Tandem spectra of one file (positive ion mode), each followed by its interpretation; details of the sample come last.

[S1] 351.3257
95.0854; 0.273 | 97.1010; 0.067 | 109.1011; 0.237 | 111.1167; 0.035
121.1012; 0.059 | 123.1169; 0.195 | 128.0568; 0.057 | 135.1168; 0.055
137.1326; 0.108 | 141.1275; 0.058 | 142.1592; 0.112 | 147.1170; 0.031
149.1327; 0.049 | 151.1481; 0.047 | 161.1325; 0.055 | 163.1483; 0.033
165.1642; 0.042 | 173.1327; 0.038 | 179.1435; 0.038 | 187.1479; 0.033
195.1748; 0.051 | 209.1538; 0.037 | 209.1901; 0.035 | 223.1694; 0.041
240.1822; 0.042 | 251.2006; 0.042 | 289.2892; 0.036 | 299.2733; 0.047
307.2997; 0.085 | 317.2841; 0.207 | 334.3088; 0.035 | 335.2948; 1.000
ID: Tentatively the lipid FA 23:2 (C23H42O2, [M+H]+). Observed at 1092 s.
Peak formulas, by exact mass: 335.2948 C22H39O2+ (loss of CH4); 317.2841 C22H37O+ (loss of CH6O); 307.2997 C21H39O+ (loss of C2H4O); 299.2733 C22H35+ (loss of CH8O2); 251.2006 C16H27O2+; 223.1694 C14H23O2+; 195.1748 C13H23O+; 165.1642 C12H21+; 161.1325 C12H17+; 151.1481 C11H19+; 149.1327 C11H17+; 141.1275 C9H17O+; 137.1326 C10H17+; 135.1168 C10H15+; 123.1169 C9H15+; 121.1012 C9H13+; 109.1011 C8H13+; 97.1010 C7H13+; 95.0854 C7H11+

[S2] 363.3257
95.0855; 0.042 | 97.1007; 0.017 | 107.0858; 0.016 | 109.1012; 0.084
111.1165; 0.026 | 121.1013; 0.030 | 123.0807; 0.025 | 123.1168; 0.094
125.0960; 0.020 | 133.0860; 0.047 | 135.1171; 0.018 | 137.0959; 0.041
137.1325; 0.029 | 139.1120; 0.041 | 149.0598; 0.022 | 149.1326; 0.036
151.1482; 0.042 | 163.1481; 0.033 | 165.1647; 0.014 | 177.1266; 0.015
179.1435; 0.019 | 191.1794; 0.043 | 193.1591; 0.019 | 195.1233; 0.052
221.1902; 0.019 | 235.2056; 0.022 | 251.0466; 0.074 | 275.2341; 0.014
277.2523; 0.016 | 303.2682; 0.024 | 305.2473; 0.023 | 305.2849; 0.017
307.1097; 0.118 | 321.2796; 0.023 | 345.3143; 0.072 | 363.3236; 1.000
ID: Tentative composition C24H43O2+. Observed at 1046 s.
Peak formulas, by exact mass: 363.3236 precursor; 345.3143 C24H41O+ (loss of H2O); 321.2796 C21H37O2+ (loss of C3H6); 305.2849 C21H37O+ (loss of C3H6O); 305.2473 C20H33O2+ (loss of C4H10); 303.2682 C21H35O+ (loss of C3H8O); 277.2523 C19H33O+ (loss of C5H10O); 235.2056 C16H27O+; 221.1902 C15H25O+; 193.1591 C13H21O+; 191.1794 C14H23+; 179.1435 C12H19O+; 177.1266 C12H17O+; 165.1647 C12H21+; 163.1481 C12H19+; 151.1482 C11H19+; 149.1326 C11H17+; 139.1120 C9H15O+; 137.1325 C10H17+; 137.0959 C9H13O+; 135.1171 C10H15+; 125.0960 C8H13O+; 123.1168 C9H15+; 123.0807 C8H11O+; 121.1013 C9H13+; 111.1165 C8H15+; 109.1012 C8H13+; 107.0858 C8H11+; 97.1007 C7H13+; 95.0855 C7H11+

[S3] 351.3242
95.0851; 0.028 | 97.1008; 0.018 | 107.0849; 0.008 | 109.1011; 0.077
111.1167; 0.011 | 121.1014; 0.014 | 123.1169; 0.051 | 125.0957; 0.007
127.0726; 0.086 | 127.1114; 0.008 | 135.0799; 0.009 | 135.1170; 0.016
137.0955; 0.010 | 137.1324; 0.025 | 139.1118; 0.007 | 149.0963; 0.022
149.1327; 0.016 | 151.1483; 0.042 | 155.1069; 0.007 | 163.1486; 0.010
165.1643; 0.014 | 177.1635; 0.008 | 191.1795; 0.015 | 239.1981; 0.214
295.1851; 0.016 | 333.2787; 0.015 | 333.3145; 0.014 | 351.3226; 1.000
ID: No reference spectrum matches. No confident formula. Fragments with one fitting formula: 165.1643 C12H21+, 151.1483 C11H19+, 149.1327 C11H17+, 149.0963 C10H13O+, 137.1324 C10H17+, 135.1170 C10H15+, 123.1169 C9H15+, 121.1014 C9H13+, 111.1167 C8H15+, 109.1011 C8H13+, 97.1008 C7H13+, 95.0851 C7H11+. Observed at 1229 s.

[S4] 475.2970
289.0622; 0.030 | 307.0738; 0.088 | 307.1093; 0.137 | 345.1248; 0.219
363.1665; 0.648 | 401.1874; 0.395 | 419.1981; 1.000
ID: Tentative composition C28H44O4P+. Some main peaks are unassigned, so the spectrum may be mixed. Observed at 1118 s.

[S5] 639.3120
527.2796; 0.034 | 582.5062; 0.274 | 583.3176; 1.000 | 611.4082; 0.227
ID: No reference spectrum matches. Ranked ion formulas (unconfirmed): C43H43O5+, score 0.13. Observed at 1156 s.

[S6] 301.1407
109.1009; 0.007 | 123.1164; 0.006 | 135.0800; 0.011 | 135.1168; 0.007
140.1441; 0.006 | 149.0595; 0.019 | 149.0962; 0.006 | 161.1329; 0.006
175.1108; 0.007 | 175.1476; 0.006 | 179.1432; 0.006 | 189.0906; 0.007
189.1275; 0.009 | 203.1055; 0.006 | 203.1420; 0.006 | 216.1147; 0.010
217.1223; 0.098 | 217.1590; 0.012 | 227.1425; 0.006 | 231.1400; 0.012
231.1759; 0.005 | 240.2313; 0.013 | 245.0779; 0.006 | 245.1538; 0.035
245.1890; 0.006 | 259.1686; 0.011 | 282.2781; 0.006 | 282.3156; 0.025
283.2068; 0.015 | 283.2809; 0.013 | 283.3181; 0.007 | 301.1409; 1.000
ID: Tentative composition C16H22NaO4+. This spectrum alone may not be enough to confirm it. Observed at 1247 s.
Peak formulas, by exact mass: 301.1409 precursor; 245.0779 C12H14NaO4+ (loss of C4H8); 227.1425 C16H19O+ (loss of H3NaO3); 217.1590 C15H21O+ (loss of CHNaO3); 217.1223 C14H17O2+ (loss of C2H5NaO2); 216.1147 C14H16O2+•; 203.1420 C14H19O+ (loss of C2H3NaO3); 189.1275 C13H17O+; 189.0906 C12H13O2+; 179.1432 C12H19O+; 175.1476 C13H19+; 175.1108 C12H15O+; 161.1329 C12H17+; 149.0962 C10H13O+; 149.0595 C9H9O2+; 135.1168 C10H15+; 135.0800 C9H11O+; 123.1164 C9H15+; 109.1009 C8H13+
Possible structures for C16H22O4 [M+Na]+ (probability): Dibutyl phthalate, CCCCOC(=O)c1ccccc1C(=O)OCCCC, p=14%; Diisobutyl phthalate, CC(C)COC(=O)c1ccccc1C(=O)OCC(C)C, p=3%; none of these, p=83%

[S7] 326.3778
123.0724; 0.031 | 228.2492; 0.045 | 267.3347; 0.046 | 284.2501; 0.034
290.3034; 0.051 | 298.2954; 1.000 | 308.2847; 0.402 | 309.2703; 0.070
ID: Tentative composition C22H48N+. A better scan would help confirm this. Observed at 1245 s.

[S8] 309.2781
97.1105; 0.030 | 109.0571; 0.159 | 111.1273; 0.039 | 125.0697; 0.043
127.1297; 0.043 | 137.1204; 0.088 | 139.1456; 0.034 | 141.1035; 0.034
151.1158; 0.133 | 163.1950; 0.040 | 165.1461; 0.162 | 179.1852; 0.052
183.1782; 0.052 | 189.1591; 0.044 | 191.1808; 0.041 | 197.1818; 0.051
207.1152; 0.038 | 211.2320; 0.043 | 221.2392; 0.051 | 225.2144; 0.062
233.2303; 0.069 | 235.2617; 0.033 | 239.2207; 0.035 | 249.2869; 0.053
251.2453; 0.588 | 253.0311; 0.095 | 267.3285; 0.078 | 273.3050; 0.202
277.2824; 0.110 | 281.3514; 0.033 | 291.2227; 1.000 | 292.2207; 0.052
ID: Tentative composition C20H37O2+. Some main peaks are unassigned, so the spectrum may be mixed. Observed at 1151 s.

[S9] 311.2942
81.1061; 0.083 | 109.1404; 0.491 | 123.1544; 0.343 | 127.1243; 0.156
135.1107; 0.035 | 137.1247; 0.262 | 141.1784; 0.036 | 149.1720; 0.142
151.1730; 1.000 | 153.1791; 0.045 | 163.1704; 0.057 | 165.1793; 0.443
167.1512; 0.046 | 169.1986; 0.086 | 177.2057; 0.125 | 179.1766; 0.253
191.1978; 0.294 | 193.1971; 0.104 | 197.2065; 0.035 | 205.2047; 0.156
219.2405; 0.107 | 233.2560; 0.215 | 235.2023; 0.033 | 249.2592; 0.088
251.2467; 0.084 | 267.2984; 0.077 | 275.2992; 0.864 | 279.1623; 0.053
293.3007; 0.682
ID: Tentative composition C20H39O2+. Some main peaks are unassigned, so the spectrum may be mixed. Observed at 1122 s.

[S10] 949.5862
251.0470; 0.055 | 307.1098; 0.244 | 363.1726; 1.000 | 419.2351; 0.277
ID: Tentative composition C56H87O8P2+. Observed at 1166 s.
Peak formulas, by exact mass: 307.1098 C16H20O4P+; 251.0470 C12H12O4P+
Possible structures for C28H43O4P [2M+H]+ (probability): bis(2,4-ditert-butylphenyl) hydrogen phosphate, CC(C)(C)c1ccc(OP(=O)(O)Oc2ccc(C(C)(C)C)cc2C(C)(C)C)c(C(C)(C)C)c1, p=30%; none of these, p=70%

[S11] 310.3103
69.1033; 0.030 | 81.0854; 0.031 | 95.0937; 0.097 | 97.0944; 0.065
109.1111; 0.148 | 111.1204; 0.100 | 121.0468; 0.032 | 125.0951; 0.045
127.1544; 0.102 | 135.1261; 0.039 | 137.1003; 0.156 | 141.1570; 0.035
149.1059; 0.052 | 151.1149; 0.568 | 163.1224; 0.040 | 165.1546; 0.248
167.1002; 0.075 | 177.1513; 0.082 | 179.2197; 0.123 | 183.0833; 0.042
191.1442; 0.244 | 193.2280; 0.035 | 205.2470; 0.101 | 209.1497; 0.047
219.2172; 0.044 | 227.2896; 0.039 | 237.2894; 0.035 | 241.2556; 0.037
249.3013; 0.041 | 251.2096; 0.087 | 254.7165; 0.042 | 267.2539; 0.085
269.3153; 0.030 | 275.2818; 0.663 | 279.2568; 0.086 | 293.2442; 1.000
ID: Tentative composition C20H40NO+. A better scan would help confirm this. Some main peaks are unassigned, so the spectrum may be mixed. Observed at 1199 s.

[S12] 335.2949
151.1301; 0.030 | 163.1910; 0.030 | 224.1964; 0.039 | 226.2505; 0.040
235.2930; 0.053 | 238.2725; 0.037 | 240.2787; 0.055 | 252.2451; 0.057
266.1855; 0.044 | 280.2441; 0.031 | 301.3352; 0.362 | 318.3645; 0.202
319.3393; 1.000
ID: The ion is C22H39O2+. A better scan would help confirm this. Some main peaks are unassigned, so the spectrum may be mixed. Observed at 1219 s.

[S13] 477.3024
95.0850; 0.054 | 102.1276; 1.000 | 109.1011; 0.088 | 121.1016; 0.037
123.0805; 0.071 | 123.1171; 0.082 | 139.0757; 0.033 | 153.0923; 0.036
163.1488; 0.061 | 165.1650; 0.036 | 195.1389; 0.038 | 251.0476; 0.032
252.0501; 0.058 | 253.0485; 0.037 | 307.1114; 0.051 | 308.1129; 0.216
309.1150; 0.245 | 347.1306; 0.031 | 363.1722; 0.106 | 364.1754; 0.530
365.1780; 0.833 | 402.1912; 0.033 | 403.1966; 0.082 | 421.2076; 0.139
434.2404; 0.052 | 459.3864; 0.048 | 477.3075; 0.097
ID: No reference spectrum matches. No confident formula. Fragments with one fitting formula: 163.1488 C12H19+, 123.1171 C9H15+, 109.1011 C8H13+, 102.1276 C6H16N+, 95.0850 C7H11+. Observed at 1168 s.

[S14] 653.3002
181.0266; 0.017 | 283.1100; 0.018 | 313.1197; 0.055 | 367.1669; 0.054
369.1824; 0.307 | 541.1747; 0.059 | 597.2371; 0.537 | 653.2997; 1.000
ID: Tentative composition C33H51O9P2+. Observed at 1233 s.
Peak formulas, by exact mass: 653.2997 precursor; 597.2371 C29H43O9P2+ (loss of C4H8); 541.1747 C25H35O9P2+; 369.1824 C19H30O5P+; 367.1669 C19H28O5P+; 313.1197 C15H22O5P+

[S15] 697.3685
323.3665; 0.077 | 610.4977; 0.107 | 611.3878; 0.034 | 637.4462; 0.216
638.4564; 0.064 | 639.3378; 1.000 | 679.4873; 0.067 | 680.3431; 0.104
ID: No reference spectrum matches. Ranked ion formulas (unconfirmed): C38H53N2O10+, score 0.40; C39H57N2O5S2+, score 0.26. Mass differences fit NH3 to 680.3431. Observed at 1208 s.

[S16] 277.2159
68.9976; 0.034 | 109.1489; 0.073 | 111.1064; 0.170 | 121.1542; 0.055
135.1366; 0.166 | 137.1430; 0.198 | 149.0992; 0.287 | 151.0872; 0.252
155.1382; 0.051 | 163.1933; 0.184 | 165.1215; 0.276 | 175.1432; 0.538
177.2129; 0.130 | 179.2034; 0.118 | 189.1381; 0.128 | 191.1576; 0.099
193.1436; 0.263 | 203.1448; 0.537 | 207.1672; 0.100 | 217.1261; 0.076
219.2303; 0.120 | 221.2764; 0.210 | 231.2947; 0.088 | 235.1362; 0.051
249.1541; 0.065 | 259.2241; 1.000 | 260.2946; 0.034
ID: The ion is C18H29O2+. A better scan would help confirm this. Some main peaks are unassigned, so the spectrum may be mixed. Observed at 1209 s.

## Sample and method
Organism: Homo sapiens
Mass spectrometer: LTQ Orbitrap Velos
Study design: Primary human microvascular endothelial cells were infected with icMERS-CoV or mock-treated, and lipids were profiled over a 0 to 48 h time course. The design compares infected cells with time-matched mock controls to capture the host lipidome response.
Time: 48 h
Extract: MPLEx chloroform phase (lipids)
Method: lipidomics, positive mode, HSS T3 column, LTQ Orbitrap Velos
Material: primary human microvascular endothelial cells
Treatment: mock infection
Study: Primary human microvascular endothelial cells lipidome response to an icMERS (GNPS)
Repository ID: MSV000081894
